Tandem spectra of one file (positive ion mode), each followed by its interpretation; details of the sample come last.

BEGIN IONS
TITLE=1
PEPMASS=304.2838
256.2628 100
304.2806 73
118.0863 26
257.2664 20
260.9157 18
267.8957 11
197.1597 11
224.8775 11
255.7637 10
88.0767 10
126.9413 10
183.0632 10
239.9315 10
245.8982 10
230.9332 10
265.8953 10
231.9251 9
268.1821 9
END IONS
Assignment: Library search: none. No formula scored well. Low-mass fragments fit 118.0863 C5H12NO2+, 88.0767 C4H10NO+. Elutes at 5.6 min.

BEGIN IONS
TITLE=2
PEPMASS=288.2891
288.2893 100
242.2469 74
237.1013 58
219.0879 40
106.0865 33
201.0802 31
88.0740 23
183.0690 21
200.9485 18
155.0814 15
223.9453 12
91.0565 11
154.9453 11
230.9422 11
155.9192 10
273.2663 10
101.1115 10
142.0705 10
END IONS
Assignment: Tentative composition C17H38NO2+. Much of the strong signal is not assigned to this ion. Elutes at 5.3 min.

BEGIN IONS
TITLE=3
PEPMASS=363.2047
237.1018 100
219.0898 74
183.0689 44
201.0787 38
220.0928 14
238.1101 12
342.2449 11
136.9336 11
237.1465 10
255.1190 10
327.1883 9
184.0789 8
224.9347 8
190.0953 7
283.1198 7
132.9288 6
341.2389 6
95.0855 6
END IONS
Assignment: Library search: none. No formula scored well. Low-mass fragments fit 95.0855 C7H11+. Elutes at 5.3 min.

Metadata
Species: Homo sapiens
Acquired on: maXis
Preparation in this study: Breast milk extracted with different solvents; C18 reversed-phase UHPLC, Bruker maXis Impact, positive mode LC-MS/MS.
Material: breast milk
Dilution factor: 1
Method: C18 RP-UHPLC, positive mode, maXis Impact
Dataset: Breast Milk metabolomics - Solvent Screen
